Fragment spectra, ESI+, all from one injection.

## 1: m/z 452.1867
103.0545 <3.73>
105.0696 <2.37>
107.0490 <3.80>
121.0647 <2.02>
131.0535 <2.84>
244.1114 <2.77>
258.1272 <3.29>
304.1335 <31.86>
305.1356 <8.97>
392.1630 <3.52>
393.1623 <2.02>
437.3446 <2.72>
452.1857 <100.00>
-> Small ions: 121.0647 C8H9O+, 107.0490 C7H7O+, 105.0696 C8H9+, 103.0545 C8H7+. Formula: undetermined. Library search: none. Elutes at 4.9 min.

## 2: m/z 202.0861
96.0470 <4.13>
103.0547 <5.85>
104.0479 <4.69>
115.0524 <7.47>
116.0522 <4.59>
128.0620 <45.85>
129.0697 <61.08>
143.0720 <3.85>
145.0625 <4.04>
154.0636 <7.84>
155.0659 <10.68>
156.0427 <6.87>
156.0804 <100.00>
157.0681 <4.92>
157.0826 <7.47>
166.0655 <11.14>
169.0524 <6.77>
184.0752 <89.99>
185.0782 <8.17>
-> Precursor loses H2O to 184.0752, 2 H2O to 166.0655, CH2O2 to 156.0804. Ranked ion formulas (unconfirmed): C12H12NO2+ 0.98. Top candidate: [M+H]+ of C12H11NO2. Under C12H12NO2+: fragments: 184.0752 C12H10NO+, 166.0655 C12H8N+, 156.0804 C11H10N+, 129.0697 C10H9+, 103.0547 C8H7+. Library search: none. Elutes at 5.1 min.

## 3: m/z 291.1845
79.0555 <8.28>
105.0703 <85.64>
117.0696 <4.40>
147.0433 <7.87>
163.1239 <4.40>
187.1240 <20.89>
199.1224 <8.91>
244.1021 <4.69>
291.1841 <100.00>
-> The ion is C20H23N2+. A better scan would help confirm this. Elutes at 5.1 min.
Candidates for C20H22N2 [M+H]+, with the chance of each: 4-phenyl-1-(2-phenylethyl)piperidine-4-carbonitrile, N#CC1(c2ccccc2)CCN(CCc2ccccc2)CC1, p=0.15; other, p=0.85
Assigned peaks: 291.1841: C20H23N2+ (precursor); 199.1224: C13H15N2+ loss of C7H8; 187.1240: C12H15N2+; 163.1239: C10H15N2+; 117.0696: C9H9+; 105.0703: C8H9+

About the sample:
Source given for the study: food metagenome
Instrument: maXis
Study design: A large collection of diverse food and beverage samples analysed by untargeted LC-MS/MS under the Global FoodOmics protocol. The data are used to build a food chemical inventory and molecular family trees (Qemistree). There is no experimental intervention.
Run details: material: peanut; method: dilution 5x
Data set: GFOP - subsets - Qemistree
Tags: food, global foodomics
MassIVE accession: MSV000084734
